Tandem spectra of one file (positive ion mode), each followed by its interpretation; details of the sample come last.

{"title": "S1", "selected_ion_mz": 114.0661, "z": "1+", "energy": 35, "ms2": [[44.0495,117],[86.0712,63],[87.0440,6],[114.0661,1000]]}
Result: C4H8N3O+; most likely C4H7N3O as [M+H]+. No structure assigned. Retention 0.6 min.
Possible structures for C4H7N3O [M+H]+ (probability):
  Creatinine, CN1CC(=O)NC1=N, p=31%
  something else, p=69%
Fragment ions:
  114.0661 = precursor
  86.0712 = C3H8N3+ (CO lost)
  44.0495 = C2H6N+ (C2H2N2O lost)

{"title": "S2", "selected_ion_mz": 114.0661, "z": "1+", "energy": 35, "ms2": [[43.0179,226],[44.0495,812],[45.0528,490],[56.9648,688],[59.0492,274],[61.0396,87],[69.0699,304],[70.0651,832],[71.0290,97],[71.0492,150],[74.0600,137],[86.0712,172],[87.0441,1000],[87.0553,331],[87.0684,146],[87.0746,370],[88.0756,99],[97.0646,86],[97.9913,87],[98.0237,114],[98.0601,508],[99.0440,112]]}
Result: C4H8N3O+; most likely C4H7N3O as [M+H]+. No structure assigned. Retention 0.6 min.

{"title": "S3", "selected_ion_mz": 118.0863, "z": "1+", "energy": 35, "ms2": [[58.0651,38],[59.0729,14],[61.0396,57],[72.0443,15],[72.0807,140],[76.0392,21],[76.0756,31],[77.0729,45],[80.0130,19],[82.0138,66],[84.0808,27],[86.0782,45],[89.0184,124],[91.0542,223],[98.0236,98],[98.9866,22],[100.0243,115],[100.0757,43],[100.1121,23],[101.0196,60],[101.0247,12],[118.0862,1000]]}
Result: Ion formula C5H12NO2+; adduct and structure open. Retention 0.6 min.

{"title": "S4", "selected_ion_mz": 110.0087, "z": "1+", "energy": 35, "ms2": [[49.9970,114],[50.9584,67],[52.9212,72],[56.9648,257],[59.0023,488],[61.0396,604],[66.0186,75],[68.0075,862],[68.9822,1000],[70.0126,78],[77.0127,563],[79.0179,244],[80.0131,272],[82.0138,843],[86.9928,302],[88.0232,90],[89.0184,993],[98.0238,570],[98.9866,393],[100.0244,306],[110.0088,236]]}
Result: Precursor loses CO to 82.0138. Formula: undetermined. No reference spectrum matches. Retention 0.6 min.

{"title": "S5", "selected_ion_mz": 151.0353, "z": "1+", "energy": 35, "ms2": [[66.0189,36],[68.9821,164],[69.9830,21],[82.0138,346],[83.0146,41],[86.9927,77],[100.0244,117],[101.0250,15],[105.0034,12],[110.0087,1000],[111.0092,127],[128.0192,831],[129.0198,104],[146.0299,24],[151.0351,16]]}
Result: Probably not a sample metabolite as such: magnesium adduct ion, MgC5H7N2O2+. This scan alone may not settle the call. Retention 0.6 min.

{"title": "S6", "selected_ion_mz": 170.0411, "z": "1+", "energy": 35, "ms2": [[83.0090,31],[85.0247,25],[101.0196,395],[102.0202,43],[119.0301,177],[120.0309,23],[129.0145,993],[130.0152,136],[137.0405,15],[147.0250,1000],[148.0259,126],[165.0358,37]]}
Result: Probably not a sample metabolite as such: magnesium adduct ion, MgC4H8N3O3+. Retention 0.6 min.

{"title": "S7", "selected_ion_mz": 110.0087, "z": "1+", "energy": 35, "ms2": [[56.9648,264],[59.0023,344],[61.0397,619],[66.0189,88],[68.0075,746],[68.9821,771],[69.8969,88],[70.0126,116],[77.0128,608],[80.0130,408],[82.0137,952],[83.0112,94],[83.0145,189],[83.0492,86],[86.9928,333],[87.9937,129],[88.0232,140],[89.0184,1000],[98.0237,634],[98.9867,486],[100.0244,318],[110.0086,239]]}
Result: Precursor loses CO to 82.0137. Formula: undetermined. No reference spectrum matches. Retention 0.6 min.

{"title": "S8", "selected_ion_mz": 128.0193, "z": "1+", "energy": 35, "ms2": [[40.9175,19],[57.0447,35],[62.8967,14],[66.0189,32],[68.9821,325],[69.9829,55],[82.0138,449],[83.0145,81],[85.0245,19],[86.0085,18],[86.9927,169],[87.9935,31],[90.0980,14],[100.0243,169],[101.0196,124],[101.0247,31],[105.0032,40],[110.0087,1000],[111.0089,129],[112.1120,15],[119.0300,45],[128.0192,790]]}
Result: Probably not a sample metabolite as such: magnesium adduct ion, MgC3H6NO3+. Retention 0.6 min.

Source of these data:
MS platform: Thermo Orbitrap Exploris 480
Sample metadata: run type: pooled QC; material: Urine; sample source: Solvent Mixture; chromatography: Reversed phase; ACQUITY UPLC HSS C18 (100 x 2.1mm,1.8um)
Title: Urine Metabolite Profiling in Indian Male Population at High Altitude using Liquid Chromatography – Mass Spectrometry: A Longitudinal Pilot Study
